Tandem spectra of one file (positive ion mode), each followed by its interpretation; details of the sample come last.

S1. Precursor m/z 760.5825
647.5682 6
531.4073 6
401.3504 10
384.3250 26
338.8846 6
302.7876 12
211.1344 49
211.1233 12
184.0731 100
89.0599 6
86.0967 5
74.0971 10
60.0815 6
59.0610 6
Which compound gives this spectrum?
Likely formula C42H82NO8P ([M+H]+, ion C42H83NO8P+). The spectrum may be mixed. RT = 1123 s CE 30.
Peak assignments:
60.0815 = C3H10N+
74.0971 = C4H12N+
86.0967 = C5H12N+
184.0731 = C5H15NO4P+

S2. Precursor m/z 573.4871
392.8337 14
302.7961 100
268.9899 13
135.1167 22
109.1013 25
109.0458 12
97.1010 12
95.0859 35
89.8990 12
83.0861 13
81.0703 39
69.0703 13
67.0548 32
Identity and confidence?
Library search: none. No confident formula. RT = 1121 s CE 30.

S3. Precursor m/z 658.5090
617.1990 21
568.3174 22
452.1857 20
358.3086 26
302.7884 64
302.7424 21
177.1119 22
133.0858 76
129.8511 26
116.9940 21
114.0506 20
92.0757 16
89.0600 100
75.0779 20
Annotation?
Tentative composition C33H72NO11+. The call may need more than this one scan. Some main peaks are unassigned, so the spectrum may be mixed. RT = 1123 s CE 30.

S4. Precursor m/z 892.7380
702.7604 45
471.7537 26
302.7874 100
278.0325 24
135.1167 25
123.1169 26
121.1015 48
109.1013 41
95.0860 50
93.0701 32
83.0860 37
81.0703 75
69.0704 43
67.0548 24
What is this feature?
The ion is C57H98NO6+. The spectrum may be mixed. RT = 1122 s CE 30.
Peak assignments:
67.0548 = C5H7+
69.0704 = C5H9+
81.0703 = C6H9+
83.0860 = C6H11+
93.0701 = C7H9+
95.0860 = C7H11+
109.1013 = C8H13+
121.1015 = C9H13+
123.1169 = C9H15+
135.1167 = C10H15+

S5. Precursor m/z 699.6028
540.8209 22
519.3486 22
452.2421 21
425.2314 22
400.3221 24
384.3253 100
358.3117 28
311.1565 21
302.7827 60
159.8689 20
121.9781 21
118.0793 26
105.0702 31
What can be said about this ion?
Tentative composition C44H84KO3+. Another ion of the same compound would help confirm this. Some main peaks are unassigned, so the spectrum may be mixed. RT = 1122 s CE 30.

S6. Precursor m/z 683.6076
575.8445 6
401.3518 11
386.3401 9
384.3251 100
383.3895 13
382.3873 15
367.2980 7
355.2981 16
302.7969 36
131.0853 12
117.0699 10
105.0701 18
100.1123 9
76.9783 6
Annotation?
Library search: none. No confident formula. RT = 1122 s CE 30.

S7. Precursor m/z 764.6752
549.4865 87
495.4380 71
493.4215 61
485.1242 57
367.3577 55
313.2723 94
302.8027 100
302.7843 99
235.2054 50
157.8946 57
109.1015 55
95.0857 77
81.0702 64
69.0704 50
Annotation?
Tentative composition C47H90NO6+. RT = 1121 s CE 30.

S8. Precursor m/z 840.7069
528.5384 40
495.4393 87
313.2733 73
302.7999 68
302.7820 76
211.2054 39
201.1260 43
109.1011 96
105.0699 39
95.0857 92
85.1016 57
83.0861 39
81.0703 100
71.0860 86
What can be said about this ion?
Tentative composition C53H94NO6+. RT = 1123 s CE 30.
Peak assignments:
71.0860 = C5H11+
81.0703 = C6H9+
83.0861 = C6H11+
85.1016 = C6H13+
95.0857 = C7H11+
105.0699 = C8H9+
109.1011 = C8H13+
211.2054 = C14H27O+

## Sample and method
Instrument: Thermo Q Exactive HF-X Orbitrap
Sample: method: data-dependent MS2, positive mode; run type: pooled QC; chromatography: Reversed phase; Thermo Accucore C30 (150 x 2.1mm,2.6um); material: Hep3B Cells
Project: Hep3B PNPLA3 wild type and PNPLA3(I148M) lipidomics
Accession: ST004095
